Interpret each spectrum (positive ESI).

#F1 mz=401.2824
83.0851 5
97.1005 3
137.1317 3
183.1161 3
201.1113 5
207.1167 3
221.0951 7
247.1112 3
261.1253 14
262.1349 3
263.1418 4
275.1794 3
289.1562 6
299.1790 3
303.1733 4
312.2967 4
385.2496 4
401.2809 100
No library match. Formula: undetermined. Fragments with one fitting formula: 137.1317 C10H17+, 97.1005 C7H13+, 83.0851 C6H11+. Eluted at 11.5 min.

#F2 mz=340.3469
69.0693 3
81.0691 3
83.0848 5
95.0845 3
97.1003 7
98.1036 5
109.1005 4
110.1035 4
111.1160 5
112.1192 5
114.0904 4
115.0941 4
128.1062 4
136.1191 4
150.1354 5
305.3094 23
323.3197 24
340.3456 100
Best ion formula, uncertain: C22H44NO+. What was isolated is the M+2 isotope of that ion. Eluted at 11.5 min.

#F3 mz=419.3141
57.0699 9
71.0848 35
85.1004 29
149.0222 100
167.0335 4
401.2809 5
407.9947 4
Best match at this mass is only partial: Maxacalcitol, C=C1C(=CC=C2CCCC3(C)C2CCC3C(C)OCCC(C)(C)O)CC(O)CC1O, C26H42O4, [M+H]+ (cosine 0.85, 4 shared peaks). Tentative formulas, best first: C26H43O4+ (score 0.91, explains 53%). If right, neutral C26H42O4, [M+H]+. Fragments with one fitting formula: 85.1004 C6H13+, 71.0848 C5H11+, 57.0699 C4H9+. Eluted at 11.6 min.

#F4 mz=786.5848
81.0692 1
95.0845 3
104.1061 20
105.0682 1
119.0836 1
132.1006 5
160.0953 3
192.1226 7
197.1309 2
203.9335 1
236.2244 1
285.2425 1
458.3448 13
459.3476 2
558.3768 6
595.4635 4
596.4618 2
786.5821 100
Best ion formula, uncertain: C47H80NO8+. Eluted at 11.6 min.

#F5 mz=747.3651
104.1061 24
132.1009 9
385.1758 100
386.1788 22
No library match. Tentative formulas, best first: C36H56N2NaO13+ (score 0.16, explains 91%). Fragments with one fitting formula: 132.1009 C6H14NO2+, 104.1061 C5H14NO+. Commonly read as 104.1061 (choline), though other structures fit. Eluted at 11.6 min.

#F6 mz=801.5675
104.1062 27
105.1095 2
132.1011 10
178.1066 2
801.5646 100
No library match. Formula: undetermined. Fragments with one fitting formula: 132.1011 C6H14NO2+, 104.1062 C5H14NO+. Commonly read as 104.1062 (choline), though other structures fit. Eluted at 11.9 min.

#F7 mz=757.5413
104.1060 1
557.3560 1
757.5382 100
Reads as siloxane background ion. A better scan would help confirm this. Eluted at 11.9 min.

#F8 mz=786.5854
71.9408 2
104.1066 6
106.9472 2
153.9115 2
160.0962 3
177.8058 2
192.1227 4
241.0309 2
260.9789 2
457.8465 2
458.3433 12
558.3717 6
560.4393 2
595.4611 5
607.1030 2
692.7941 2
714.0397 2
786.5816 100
Ion formula C47H80NO8+; adduct and structure open. A better scan would help confirm this. Eluted at 12.2 min.

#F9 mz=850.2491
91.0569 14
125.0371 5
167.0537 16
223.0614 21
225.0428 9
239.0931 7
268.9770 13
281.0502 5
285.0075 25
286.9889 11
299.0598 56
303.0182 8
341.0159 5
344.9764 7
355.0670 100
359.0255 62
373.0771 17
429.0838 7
Reads as siloxane background ion. Eluted at 12.3 min.

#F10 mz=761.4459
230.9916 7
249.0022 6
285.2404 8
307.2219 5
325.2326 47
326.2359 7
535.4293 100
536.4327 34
A weak lead: SQDG 28:0, C37H70O12S, [M+Na]+. Eluted at 12.4 min.

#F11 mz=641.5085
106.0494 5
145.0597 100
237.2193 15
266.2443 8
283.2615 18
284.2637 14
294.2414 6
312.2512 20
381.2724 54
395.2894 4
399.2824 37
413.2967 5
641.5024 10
C36H69N2O7+; most likely C36H68N2O7 as [M+H]+. No structure assigned. Eluted at 12.5 min.
Structure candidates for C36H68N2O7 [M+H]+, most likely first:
- NAGlySer 15:0/16:0, CCCCCCCCCCCCCCC(=O)OC(CCCCCCCC)CCCCCCC(=O)NCC(=O)NC(CO)C(=O)O 16%
- CC(C)CCCCCCCCCCCC(=O)OC(CCCCCCCCCCC(C)C)CC(=O)NCC(=O)NC(CO)C(=O)O 15%
- Topostin D (D640), CCCCCCCCCCCCCC(CC(=O)NCC(=O)NC(CO)C(=O)O)OC(=O)CCCCCCCCCCCC(C)C 9%
- none of these 60%

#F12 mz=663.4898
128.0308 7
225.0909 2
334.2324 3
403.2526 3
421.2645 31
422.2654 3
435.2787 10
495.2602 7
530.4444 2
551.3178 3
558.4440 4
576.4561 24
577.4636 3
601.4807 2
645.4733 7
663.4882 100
[M+Na]+ of C36H68N2O7; a weak lead is Topostin D (D640), CCCCCCCCCCCCCC(CC(=O)NCC(=O)NC(CO)C(=O)O)OC(=O)CCCCCCCCCCCC(C)C or something close to it. Class: Carboxylic acids and derivatives. Eluted at 12.5 min.
Structure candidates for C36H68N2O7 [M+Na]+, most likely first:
- CC(C)CCCCCCCCCCCC(=O)OC(CCCCCCCCCCC(C)C)CC(=O)NCC(=O)NC(CO)C(=O)O 30%
- Topostin D (D640), CCCCCCCCCCCCCC(CC(=O)NCC(=O)NC(CO)C(=O)O)OC(=O)CCCCCCCCCCCC(C)C 11%
- NAGlySer 15:0/16:0, CCCCCCCCCCCCCCC(=O)OC(CCCCCCCC)CCCCCCC(=O)NCC(=O)NC(CO)C(=O)O 4%
- CC(C)CCCCCCCCCCCC(CC(=O)NCC(=O)NC(CO)C(=O)O)OC(=O)CCCCCCCCCCC(C)C (in silico) 3%
- none of these 52%

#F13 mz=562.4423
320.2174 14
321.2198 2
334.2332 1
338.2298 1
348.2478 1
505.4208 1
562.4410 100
C32H61NNaO5+; most likely C32H61NO5 as [M+Na]+. No structure assigned. Class: Carboxylic acids and derivatives. Eluted at 12.5 min.
Structure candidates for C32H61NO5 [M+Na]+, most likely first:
- CC(C)CCCCCCCCCCCC(=O)OC(CCCCCCCCCC(C)C)CC(=O)NCC(=O)O 30%
- 2-(8-pentadecanoyloxypentadecanoylamino)acetic acid, CCCCCCCCCCCCCCC(=O)OC(CCCCCCC)CCCCCCC(=O)NCC(=O)O 8%
- CCCCCCCCCCCCC(CC(=O)NCC(=O)O)OC(=O)CCCCCCCCCCCC(C)C (in silico) 4%
- CC(C)CCCCCCCCCCC(=O)OC(CCCCCCCCCCC(C)C)CC(=O)NCC(=O)O 3%
- none of these 55%

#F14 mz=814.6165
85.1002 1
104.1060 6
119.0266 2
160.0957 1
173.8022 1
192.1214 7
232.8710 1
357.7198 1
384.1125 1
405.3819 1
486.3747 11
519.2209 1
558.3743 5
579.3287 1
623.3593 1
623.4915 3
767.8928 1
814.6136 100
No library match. Formula: undetermined. Fragments with one fitting formula: 160.0957 C7H14NO3+, 104.1060 C5H14NO+, 85.1002 C6H13+. Commonly read as 104.1060 (choline), though other structures fit. Eluted at 12.6 min.

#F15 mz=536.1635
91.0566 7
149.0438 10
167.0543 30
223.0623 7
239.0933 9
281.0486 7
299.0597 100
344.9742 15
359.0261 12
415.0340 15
Reads as siloxane background ion. Eluted at 12.6 min.

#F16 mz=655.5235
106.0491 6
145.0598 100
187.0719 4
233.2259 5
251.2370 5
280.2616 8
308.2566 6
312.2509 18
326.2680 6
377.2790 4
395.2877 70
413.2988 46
C37H71N2O7+; most likely C37H70N2O7 as [M+H]+. No structure assigned. Class: Carboxylic acids and derivatives. Eluted at 12.8 min.
Structure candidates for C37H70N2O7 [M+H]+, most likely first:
- CC(C)CCCCCCCCCCCC(=O)OC(CCCCCCCCCCCC(C)C)CC(=O)NCC(=O)NC(CO)C(=O)O 30%
- NAGlySer 15:0/17:0, CCCCCCCCCCCCCCC(=O)OC(CCCCCCCC)CCCCCCCC(=O)NCC(=O)NC(CO)C(=O)O 13%
- none of these 57%

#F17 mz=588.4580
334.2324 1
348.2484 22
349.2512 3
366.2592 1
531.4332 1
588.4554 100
[M+Na]+ of C34H63NO5; a weak lead is CCCCCC=CCCCCCCCC(=O)OC(CCCCCCCC)CCCCCCCC(=O)NCC(=O)O or something close to it. Class: Carboxylic acids and derivatives. Eluted at 12.8 min.
Structure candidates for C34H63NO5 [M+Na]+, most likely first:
- CC(C)CCCCCCCC=CCCC(=O)OC(CCCCCCCCCCCC(C)C)CC(=O)NCC(=O)O 19%
- CCCCCC=CCCCCCCCC(=O)OC(CCCCCCCC)CCCCCCCC(=O)NCC(=O)O 18%
- CCCCCC=CCCCCCCCC(=O)OC(CCCCCCCCC)CCCCCCC(=O)NCC(=O)O (in silico) 3%
- none of these 60%

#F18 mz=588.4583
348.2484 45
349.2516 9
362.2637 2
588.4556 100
C34H63NNaO5+; most likely C34H63NO5 as [M+Na]+. No structure assigned. Class: Carboxylic acids and derivatives. Eluted at 13.1 min.
Structure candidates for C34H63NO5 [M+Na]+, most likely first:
- CC(C)CCCCCCCC=CCCC(=O)OC(CCCCCCCCCCCC(C)C)CC(=O)NCC(=O)O 30%
- CCCCCC=CCCCCCCCC(=O)OC(CCCCCCCC)CCCCCCCC(=O)NCC(=O)O 14%
- 2-[9-[(Z)-tetradec-9-enoyl]oxyoctadecanoylamino]acetic acid, CCCCC=CCCCCCCCC(=O)OC(CCCCCCCCC)CCCCCCCC(=O)NCC(=O)O 3%
- none of these 53%

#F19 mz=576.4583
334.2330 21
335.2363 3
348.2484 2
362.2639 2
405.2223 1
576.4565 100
Likely NAGly 15:0/16:0, CCCCCCCCCCCCCCC(=O)OC(CCCCCCCC)CCCCCCC(=O)NCC(=O)O or a close isomer (C33H63NO5, [M+Na]+). Class: Carboxylic acids and derivatives. Eluted at 13.1 min.
Structure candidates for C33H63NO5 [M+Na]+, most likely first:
- Topostin B-553, CCCCCCCCCCCCCC(CC(=O)NCC(=O)O)OC(=O)CCCCCCCCCCCC(C)C 29%
- NAGly 15:0/16:0, CCCCCCCCCCCCCCC(=O)OC(CCCCCCCC)CCCCCCC(=O)NCC(=O)O 26%
- CC(C)CCCCCCCCCCCC(=O)OC(CCCCCCCCCCC(C)C)CC(=O)NCC(=O)O 8%
- CC(C)CCCCCCCCCCCC(CC(=O)NCC(=O)O)OC(=O)CCCCCCCCCCC(C)C 5%
- none of these 32%

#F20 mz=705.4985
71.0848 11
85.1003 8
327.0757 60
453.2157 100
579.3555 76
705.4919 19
Best ion formula, uncertain: C45H70O4P+. Eluted at 13.4 min.
Structure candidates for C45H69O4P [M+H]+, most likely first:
- tris(2-nonylphenyl) phosphate, CCCCCCCCCc1ccccc1OP(=O)(Oc1ccccc1CCCCCCCCC)Oc1ccccc1CCCCCCCCC 9%
- tris[2-(7-methyloctyl)phenyl] phosphate, CC(C)CCCCCCc1ccccc1OP(=O)(Oc1ccccc1CCCCCCC(C)C)Oc1ccccc1CCCCCCC(C)C 7%
- tris(4-nonylphenyl) phosphate, CCCCCCCCCc1ccc(OP(=O)(Oc2ccc(CCCCCCCCC)cc2)Oc2ccc(CCCCCCCCC)cc2)cc1 7%
- CCCCCCC(C)(C)c1ccc(OP(=O)(Oc2ccc(C(C)(C)CCCCCC)cc2)Oc2ccc(C(C)(C)CCCCCC)cc2)cc1 (in silico) 4%
- none of these 73%

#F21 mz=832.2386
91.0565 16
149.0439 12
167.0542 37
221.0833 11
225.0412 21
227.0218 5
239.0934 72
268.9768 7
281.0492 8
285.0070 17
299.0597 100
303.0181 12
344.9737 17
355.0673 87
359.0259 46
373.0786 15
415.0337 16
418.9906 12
Reads as siloxane background ion. Eluted at 13.5 min.

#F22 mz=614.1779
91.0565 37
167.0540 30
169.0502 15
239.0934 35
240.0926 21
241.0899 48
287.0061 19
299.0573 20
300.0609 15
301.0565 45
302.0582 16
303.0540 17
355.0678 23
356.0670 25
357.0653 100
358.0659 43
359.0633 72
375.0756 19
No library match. Formula: undetermined. Eluted at 13.7 min.

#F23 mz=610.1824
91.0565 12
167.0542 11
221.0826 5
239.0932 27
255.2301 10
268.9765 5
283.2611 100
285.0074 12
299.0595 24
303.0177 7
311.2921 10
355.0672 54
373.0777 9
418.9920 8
Reads as siloxane background ion. A better scan would help confirm this. Eluted at 13.7 min.

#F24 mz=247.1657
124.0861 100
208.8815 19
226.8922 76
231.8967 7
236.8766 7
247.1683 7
Reads as inorganic or metal-containing ion. A better scan would help confirm this. Eluted at 14.0 min.

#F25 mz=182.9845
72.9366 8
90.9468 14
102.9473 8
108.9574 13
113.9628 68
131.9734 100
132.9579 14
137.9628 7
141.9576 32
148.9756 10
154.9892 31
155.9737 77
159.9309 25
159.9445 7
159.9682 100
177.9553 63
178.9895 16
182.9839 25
Reads as inorganic or metal-containing ion. Eluted at 14.0 min.

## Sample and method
Source given for the study: environmental samples
Mass spectrometer: LTQ Orbitrap Elite
This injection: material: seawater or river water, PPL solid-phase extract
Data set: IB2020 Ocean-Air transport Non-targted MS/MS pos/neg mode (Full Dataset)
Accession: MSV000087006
